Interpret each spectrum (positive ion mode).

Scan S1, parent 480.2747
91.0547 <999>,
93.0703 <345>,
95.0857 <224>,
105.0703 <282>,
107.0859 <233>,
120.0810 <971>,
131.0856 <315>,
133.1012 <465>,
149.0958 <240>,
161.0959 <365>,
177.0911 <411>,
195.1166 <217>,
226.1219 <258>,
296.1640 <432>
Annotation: Low-mass fragments fit 131.0856 C10H11+, 120.0810 C8H10N+, 107.0859 C8H11+, 105.0703 C8H9+, 95.0857 C7H11+, 93.0703 C7H9+, 91.0547 C7H7+. RT 292 s.

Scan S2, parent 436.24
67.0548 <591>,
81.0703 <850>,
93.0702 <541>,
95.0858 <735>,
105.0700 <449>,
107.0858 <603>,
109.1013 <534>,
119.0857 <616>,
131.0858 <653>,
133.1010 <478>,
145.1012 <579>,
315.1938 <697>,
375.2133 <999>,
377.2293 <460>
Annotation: Low-mass fragments fit 145.1012 C11H13+, 131.0858 C10H11+, 119.0857 C9H11+, 109.1013 C8H13+, 107.0858 C8H11+, 105.0700 C8H9+, 95.0858 C7H11+, 93.0702 C7H9+, 81.0703 C6H9+, 67.0548 C5H7+. RT 294 s.

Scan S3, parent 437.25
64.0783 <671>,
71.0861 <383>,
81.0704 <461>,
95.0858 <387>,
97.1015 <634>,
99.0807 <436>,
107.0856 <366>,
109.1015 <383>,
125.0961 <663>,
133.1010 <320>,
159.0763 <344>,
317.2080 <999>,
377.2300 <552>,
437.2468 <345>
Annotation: Low-mass fragments fit 159.0763 C6H11N2O3+, 109.1015 C8H13+, 107.0856 C8H11+, 99.0807 C6H11O+, 97.1015 C7H13+, 95.0858 C7H11+, 81.0704 C6H9+, 71.0861 C5H11+. RT 295 s.

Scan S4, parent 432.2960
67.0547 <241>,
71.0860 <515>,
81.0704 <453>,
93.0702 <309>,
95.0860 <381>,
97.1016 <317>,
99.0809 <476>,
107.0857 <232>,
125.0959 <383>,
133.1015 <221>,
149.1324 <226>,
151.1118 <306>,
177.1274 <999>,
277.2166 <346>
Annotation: Low-mass fragments fit 149.1324 C11H17+, 107.0857 C8H11+, 99.0809 C6H11O+, 97.1016 C7H13+, 95.0860 C7H11+, 93.0702 C7H9+, 81.0704 C6H9+, 71.0860 C5H11+, 67.0547 C5H7+. RT 298 s.

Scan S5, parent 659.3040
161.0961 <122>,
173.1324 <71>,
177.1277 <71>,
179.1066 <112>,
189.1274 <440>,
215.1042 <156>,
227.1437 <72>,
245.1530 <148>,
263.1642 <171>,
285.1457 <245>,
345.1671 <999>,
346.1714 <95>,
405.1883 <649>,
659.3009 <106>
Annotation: Low-mass fragments fit 173.1324 C13H17+. RT 299 s.

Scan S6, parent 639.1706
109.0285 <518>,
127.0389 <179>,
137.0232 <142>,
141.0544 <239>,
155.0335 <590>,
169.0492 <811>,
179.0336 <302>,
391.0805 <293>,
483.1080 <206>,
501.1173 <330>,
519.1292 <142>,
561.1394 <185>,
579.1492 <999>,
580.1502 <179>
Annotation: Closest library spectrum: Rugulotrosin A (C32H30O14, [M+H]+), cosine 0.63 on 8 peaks; too weak to name it. RT 299 s.

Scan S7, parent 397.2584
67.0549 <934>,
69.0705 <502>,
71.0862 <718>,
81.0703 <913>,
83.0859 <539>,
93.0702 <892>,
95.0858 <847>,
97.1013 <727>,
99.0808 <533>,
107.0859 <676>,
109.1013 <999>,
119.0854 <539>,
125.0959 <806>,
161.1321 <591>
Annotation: Low-mass fragments fit 161.1321 C12H17+, 119.0854 C9H11+, 109.1013 C8H13+, 107.0859 C8H11+, 99.0808 C6H11O+, 97.1013 C7H13+, 95.0858 C7H11+, 93.0702 C7H9+, 83.0859 C6H11+, 81.0703 C6H9+, 71.0862 C5H11+, 69.0705 C5H9+, 67.0549 C5H7+. RT 302 s.

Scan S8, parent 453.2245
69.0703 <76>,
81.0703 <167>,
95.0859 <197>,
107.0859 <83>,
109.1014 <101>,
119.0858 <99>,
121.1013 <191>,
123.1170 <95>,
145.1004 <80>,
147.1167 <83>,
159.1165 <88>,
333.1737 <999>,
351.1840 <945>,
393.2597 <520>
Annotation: Low-mass fragments fit 159.1165 C12H15+, 123.1170 C9H15+, 119.0858 C9H11+, 109.1014 C8H13+, 107.0859 C8H11+, 95.0859 C7H11+, 81.0703 C6H9+, 69.0703 C5H9+. RT 304 s.

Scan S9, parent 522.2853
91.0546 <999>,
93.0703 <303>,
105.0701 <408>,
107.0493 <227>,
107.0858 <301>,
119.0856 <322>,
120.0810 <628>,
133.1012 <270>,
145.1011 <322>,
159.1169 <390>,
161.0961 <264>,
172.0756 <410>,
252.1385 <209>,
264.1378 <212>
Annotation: Low-mass fragments fit 159.1169 C12H15+, 145.1011 C11H13+, 120.0810 C8H10N+, 119.0856 C9H11+, 107.0858 C8H11+, 105.0701 C8H9+, 93.0703 C7H9+, 91.0546 C7H7+. RT 305 s.

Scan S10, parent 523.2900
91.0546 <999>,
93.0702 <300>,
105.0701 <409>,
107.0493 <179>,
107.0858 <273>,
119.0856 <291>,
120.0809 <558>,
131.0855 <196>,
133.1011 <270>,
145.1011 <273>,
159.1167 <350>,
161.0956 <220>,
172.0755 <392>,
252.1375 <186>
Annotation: Ion formula probably C31H40NO6+. What was isolated is the M+1 isotope of that ion. RT 306 s.

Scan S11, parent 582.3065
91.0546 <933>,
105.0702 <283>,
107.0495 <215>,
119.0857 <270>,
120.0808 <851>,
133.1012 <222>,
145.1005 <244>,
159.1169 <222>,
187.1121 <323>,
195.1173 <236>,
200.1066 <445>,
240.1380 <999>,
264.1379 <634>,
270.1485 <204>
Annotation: Low-mass fragments fit 159.1169 C12H15+, 145.1005 C11H13+, 120.0808 C8H10N+, 119.0857 C9H11+, 107.0495 C7H7O+, 105.0702 C8H9+, 91.0546 C7H7+. RT 310 s.

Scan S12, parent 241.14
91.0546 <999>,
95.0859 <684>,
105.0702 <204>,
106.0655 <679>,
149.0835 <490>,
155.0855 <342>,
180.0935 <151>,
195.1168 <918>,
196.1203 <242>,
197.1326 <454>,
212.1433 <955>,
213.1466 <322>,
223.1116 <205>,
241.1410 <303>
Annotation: No annotation. RT 316 s.

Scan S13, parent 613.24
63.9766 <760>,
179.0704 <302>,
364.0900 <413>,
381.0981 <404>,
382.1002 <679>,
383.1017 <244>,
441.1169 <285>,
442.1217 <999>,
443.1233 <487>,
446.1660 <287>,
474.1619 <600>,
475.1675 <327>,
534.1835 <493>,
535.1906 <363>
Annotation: No confident match or formula. RT 319 s.

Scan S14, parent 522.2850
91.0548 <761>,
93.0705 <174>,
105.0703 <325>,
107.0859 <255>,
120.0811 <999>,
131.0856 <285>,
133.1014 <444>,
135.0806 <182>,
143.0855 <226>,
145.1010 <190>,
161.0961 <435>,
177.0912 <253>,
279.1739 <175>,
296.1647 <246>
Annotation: Low-mass fragments fit 145.1010 C11H13+, 143.0855 C11H11+, 131.0856 C10H11+, 120.0811 C8H10N+, 107.0859 C8H11+, 105.0703 C8H9+, 93.0705 C7H9+, 91.0548 C7H7+. RT 328 s.

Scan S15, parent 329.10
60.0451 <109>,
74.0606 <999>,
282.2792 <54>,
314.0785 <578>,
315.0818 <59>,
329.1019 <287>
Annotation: Low-mass fragments fit 74.0606 C3H8NO+, 60.0451 C2H6NO+. RT 329 s.

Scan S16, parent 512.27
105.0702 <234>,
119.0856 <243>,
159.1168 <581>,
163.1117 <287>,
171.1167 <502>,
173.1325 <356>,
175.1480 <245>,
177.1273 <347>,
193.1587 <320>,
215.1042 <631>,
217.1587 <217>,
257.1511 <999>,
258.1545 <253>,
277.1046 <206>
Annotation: Low-mass fragments fit 173.1325 C13H17+, 171.1167 C13H15+, 159.1168 C12H15+, 119.0856 C9H11+, 105.0702 C8H9+. RT 330 s.

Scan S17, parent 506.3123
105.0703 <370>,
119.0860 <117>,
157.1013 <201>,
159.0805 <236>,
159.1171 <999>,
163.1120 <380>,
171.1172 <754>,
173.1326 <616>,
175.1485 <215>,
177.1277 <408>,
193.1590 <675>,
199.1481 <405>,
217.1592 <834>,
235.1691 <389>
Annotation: Low-mass fragments fit 173.1326 C13H17+, 171.1172 C13H15+, 159.1171 C12H15+, 157.1013 C12H13+, 119.0860 C9H11+, 105.0703 C8H9+. RT 330 s.

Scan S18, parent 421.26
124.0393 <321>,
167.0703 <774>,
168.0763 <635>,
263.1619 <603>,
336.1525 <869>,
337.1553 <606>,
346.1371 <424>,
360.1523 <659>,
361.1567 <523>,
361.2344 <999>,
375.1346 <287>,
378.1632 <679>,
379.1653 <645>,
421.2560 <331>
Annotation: Low-mass fragments fit 168.0763 C7H10N3O2+. RT 332 s.

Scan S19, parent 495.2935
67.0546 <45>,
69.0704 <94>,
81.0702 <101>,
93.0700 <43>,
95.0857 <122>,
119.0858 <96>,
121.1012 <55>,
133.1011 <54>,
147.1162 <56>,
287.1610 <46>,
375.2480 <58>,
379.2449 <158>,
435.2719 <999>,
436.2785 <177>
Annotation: Low-mass fragments fit 119.0858 C9H11+, 95.0857 C7H11+, 81.0702 C6H9+, 69.0704 C5H9+. RT 338 s.

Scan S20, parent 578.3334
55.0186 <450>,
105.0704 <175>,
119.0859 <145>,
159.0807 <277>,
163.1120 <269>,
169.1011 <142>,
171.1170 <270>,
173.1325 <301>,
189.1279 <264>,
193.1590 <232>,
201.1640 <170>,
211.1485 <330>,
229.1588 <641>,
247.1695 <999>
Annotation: Low-mass fragments fit 173.1325 C13H17+, 171.1170 C13H15+, 169.1011 C13H13+, 119.0859 C9H11+, 105.0704 C8H9+, 55.0186 C3H3O+. RT 342 s.

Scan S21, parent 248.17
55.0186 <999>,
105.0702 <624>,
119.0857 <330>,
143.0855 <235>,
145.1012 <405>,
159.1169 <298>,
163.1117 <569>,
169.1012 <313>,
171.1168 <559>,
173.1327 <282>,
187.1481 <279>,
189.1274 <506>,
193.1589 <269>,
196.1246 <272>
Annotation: No confident match or formula. RT 343 s.

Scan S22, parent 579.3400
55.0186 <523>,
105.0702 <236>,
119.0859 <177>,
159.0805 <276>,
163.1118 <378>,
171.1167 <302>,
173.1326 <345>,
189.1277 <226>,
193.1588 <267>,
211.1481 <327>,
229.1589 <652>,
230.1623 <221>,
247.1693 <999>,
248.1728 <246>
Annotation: Low-mass fragments fit 173.1326 C13H17+, 171.1167 C13H15+, 119.0859 C9H11+, 105.0702 C8H9+, 55.0186 C3H3O+. RT 343 s.

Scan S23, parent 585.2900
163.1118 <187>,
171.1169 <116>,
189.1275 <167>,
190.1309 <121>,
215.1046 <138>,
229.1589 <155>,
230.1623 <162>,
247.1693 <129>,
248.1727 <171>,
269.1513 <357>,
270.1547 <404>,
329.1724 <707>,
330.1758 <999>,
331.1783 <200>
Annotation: Low-mass fragments fit 171.1169 C13H15+. RT 343 s.

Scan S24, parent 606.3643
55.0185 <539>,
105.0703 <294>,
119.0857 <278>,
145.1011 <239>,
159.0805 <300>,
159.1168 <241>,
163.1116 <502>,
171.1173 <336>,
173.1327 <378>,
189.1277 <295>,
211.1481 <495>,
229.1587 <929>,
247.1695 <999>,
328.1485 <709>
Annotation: Low-mass fragments fit 173.1327 C13H17+, 171.1173 C13H15+, 159.1168 C12H15+, 145.1011 C11H13+, 119.0857 C9H11+, 105.0703 C8H9+, 55.0185 C3H3O+. RT 343 s.

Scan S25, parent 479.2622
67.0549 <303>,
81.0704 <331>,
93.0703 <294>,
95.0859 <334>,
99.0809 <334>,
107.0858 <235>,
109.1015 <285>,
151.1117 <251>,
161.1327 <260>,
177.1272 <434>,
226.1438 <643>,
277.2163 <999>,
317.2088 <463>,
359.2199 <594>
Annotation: Low-mass fragments fit 161.1327 C12H17+, 109.1015 C8H13+, 107.0858 C8H11+, 99.0809 C6H11O+, 95.0859 C7H11+, 93.0703 C7H9+, 81.0704 C6H9+, 67.0549 C5H7+. RT 344 s.

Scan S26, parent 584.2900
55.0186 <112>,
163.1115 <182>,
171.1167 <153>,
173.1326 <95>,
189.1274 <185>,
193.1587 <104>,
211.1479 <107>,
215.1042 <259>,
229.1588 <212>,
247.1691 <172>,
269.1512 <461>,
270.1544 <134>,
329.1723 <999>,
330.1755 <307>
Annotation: Low-mass fragments fit 173.1326 C13H17+, 171.1167 C13H15+, 55.0186 C3H3O+. RT 345 s.

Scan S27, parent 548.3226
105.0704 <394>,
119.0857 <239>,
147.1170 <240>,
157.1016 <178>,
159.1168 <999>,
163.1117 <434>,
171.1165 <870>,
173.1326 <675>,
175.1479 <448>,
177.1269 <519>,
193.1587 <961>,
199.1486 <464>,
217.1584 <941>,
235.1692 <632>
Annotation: Low-mass fragments fit 173.1326 C13H17+, 171.1165 C13H15+, 159.1168 C12H15+, 157.1016 C12H13+, 119.0857 C9H11+, 105.0704 C8H9+. RT 347 s.

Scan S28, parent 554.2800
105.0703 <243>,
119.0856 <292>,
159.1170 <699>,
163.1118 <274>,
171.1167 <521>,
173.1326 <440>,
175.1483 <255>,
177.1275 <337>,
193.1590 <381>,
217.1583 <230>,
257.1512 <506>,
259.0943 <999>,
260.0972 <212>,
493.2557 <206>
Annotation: Ion formula probably C30H42NaO8+. What was isolated is the M+1 isotope of that ion. RT 348 s.

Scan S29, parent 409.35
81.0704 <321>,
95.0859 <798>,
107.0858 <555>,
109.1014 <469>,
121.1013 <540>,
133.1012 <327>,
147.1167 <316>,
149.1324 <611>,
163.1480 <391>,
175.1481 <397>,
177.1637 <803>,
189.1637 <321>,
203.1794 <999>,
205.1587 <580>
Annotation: Low-mass fragments fit 163.1480 C12H19+, 149.1324 C11H17+, 109.1014 C8H13+, 107.0858 C8H11+, 95.0859 C7H11+, 81.0704 C6H9+. RT 348 s.

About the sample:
Organism: Euphorbiaceae
Acquired on: Q-Exactive Plus
Preparation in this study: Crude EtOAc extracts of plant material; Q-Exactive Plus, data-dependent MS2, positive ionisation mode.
Method: Q-Exactive Plus, ddMS2, positive mode
Setting: New Caledonia
Material: plant crude extract
Extract: ethyl acetate
Data set: New Caledonian Euphorbiaceae part1
Accession: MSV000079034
